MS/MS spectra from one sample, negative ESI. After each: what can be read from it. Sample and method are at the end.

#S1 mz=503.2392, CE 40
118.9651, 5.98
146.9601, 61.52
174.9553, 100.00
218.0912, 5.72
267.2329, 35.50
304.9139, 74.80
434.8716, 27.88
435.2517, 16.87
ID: Ion formula probably C22H41NaO9P-. This ion alone may not settle the call. Confidence 0.68. The spectrum may be mixed. Retention 11.6 min.
Peak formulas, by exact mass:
  267.2329: C17H31O2-
  435.2517: C21H40O7P- (CHNaO2 lost)

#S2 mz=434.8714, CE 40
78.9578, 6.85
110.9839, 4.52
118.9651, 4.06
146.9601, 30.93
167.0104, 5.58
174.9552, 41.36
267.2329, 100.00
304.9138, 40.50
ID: Likely inorganic or metal-containing ion. This scan alone may not settle the call. Confidence 0.78. The spectrum may be mixed. Retention 11.6 min.

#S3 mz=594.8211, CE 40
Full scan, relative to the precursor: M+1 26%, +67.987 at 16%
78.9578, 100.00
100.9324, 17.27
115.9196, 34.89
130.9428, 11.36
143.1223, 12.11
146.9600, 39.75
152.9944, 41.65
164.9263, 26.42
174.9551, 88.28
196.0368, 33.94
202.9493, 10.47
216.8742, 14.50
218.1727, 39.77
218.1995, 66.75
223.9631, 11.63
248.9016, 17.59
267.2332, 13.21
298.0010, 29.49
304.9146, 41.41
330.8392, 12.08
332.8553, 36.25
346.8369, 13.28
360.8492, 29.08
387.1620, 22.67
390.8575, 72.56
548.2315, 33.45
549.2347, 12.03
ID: Likely inorganic or metal-containing ion. Confidence 0.80. Retention 11.6 min.

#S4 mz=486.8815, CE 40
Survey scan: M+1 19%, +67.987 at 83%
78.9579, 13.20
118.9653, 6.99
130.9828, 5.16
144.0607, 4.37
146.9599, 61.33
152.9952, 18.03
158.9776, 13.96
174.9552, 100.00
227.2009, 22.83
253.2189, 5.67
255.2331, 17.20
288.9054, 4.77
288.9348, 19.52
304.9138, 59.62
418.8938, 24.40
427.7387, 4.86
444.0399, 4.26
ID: Likely inorganic or metal-containing ion. Confidence 0.80. Retention 11.6 min.

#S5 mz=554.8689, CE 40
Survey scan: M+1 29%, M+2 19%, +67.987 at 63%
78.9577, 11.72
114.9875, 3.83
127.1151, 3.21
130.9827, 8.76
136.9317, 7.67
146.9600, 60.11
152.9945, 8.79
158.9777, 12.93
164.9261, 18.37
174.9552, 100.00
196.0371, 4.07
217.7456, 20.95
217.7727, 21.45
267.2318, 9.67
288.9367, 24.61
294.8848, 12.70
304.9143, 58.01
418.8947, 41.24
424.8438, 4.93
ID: Likely inorganic or metal-containing ion. Confidence 0.80. Retention 11.6 min.

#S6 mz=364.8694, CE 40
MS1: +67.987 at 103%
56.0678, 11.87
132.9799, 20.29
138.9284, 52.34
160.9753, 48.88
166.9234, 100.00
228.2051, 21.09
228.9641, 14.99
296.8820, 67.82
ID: Likely inorganic or metal-containing ion. Confidence 0.80. Retention 11.6 min.

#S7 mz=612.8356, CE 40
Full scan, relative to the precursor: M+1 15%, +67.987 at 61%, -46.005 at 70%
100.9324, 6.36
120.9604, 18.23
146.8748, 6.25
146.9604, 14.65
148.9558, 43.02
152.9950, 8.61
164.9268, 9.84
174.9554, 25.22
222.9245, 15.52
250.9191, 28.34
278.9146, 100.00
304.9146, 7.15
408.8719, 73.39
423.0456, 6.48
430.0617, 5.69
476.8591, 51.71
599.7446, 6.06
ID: Likely inorganic or metal-containing ion. Confidence 0.80. Retention 11.6 min.

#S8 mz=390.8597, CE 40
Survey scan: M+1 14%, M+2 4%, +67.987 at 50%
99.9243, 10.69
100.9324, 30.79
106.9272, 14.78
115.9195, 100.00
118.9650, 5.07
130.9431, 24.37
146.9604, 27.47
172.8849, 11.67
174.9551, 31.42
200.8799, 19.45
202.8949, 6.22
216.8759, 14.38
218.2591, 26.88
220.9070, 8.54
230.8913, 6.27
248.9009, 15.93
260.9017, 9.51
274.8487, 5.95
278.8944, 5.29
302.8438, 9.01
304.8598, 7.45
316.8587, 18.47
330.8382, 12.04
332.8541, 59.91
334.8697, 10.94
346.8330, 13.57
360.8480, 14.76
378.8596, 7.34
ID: Likely inorganic or metal-containing ion. Confidence 0.80. Retention 11.6 min.

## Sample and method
Species: Edwardsiella tarda
Mass spectrometer: Agilent 6470A
Preparation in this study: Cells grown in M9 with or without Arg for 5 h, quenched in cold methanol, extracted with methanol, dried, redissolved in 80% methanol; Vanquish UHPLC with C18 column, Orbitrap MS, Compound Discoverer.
Sample: time: 5 h; treatment: control (no arginine); medium: M9 minimal medium; strain: ATCC 15947; material: Bacterial cells
Title: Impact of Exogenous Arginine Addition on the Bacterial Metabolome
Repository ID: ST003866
